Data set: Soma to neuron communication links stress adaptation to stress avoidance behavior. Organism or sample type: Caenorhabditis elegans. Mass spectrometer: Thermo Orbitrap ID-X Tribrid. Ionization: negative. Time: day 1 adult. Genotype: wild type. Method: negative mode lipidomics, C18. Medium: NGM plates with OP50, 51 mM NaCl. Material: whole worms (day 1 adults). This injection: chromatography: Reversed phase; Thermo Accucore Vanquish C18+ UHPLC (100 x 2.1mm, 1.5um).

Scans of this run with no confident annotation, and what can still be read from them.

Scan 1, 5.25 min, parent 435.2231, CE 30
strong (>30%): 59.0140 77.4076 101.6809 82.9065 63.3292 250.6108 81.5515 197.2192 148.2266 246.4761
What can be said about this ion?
Best ion formula, uncertain: C20H35O10-. A better scan would help confirm this. Much of the strong signal is not assigned to this ion.

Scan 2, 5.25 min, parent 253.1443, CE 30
strong (>30%): 209.1552 [C13H21O2- (CO2 lost)]
medium (5-30%): 244.2648
Identity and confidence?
The ion is C14H21O4-. A better scan would help confirm this. The spectrum may be mixed.

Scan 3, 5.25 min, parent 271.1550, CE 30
strong (>30%): 87.0085 [C3H3O3-] 59.0138 [C2H3O2-] 213.1495 [C12H21O3- (C2H2O2 lost)] 183.1027 [C10H15O3- (C4H8O2 lost)] 105.1336 127.0768 [C7H11O2-]
What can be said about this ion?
The ion is C14H23O5-. A better scan would help confirm this. The spectrum may be mixed.

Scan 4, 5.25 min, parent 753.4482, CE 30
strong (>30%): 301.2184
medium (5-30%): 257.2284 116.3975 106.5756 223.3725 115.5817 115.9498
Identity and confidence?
The ion is C44H66O8P-. A better scan would help confirm this.

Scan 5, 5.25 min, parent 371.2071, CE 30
strong (>30%): 59.0139 [C2H3O2-] 371.2108 [C19H31O7- (precursor)] 87.0088 [C3H3O3-] 70.9453
medium (5-30%): 57.9384 100.1118 58.0428
Which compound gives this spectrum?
Best ion formula, uncertain: C19H31O7-. The spectrum may be mixed.

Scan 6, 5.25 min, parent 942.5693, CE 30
strong (>30%): 295.2639 [C19H35O2-] 520.3459
medium (5-30%): 571.0114 312.9323
What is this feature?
Best ion formula, uncertain: C49H85NO14P-. Another ion of the same compound would help confirm this.

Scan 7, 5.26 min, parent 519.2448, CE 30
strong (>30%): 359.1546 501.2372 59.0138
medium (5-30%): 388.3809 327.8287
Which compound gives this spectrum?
Best ion formula, uncertain: C24H39O12-. Another ion of the same compound would help confirm this. The spectrum may be mixed.

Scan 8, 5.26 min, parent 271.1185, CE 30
strong (>30%): 271.1188 [C13H19O6- (precursor)] 87.0087 [C3H3O3-] 227.1289 [C12H19O4- (CO2 lost)] 59.0138 [C2H3O2-]
medium (5-30%): 87.0013 214.2227 156.0962
Identity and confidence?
The ion is C13H19O6-. A better scan would help confirm this. The spectrum may be mixed.

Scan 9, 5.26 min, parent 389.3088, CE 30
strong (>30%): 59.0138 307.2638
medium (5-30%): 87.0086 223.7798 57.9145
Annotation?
Formula candidates: C22H45O3S- (81% of fragment height). Top candidate: [M-H]- of C22H46O3S. If C22H45O3S-: assigned ions: 307.2638 C20H35O2-, 87.0086 C3H3O3-, 59.0138 C2H3O2-. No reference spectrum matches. The spectrum may be mixed.

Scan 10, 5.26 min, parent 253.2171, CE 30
strong (>30%): 253.2172 [C16H29O2- (precursor)] 209.1542 [C13H21O2- (C3H8 lost)]
medium (5-30%): 52.6208 177.2753 69.5244
Which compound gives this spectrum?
The ion is C16H29O2-. A better scan would help confirm this. The spectrum may be mixed.

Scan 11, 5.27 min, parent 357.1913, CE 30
strong (>30%): 59.0138 [C2H3O2-] 87.0086 [C3H3O3-] 143.0724 106.0837
medium (5-30%): 302.2103 62.0681 59.0201 249.7521
Identity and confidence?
The ion is C18H29O7-. A better scan would help confirm this. The spectrum may be mixed.

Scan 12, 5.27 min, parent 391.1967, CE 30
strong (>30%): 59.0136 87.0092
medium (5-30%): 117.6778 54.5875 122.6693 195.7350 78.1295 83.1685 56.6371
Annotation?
Best ion formula, uncertain: C18H31O9-. Much of the strong signal is not assigned to this ion.

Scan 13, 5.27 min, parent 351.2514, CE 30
strong (>30%): 269.2485 [C17H33O2- (C2H3NaO2 lost)]
medium (5-30%): 351.2519 [C19H36NaO4- (precursor)] 59.0138 [C2H3O2-]
weak (<5%): 269.2857 175.8141 122.8817 269.2149
What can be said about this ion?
Best ion formula, uncertain: C19H36NaO4-. Another ion of the same compound would help confirm this.

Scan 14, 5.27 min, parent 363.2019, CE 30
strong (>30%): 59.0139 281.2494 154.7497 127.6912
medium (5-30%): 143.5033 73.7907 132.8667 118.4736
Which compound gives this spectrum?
Best ion formula, uncertain: C17H31O8-. Much of the strong signal is not assigned to this ion. The spectrum may be mixed.

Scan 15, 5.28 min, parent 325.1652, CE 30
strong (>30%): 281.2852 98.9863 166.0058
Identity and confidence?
The ion is C17H25O6-. Another ion of the same compound would help confirm this. The spectrum may be mixed.
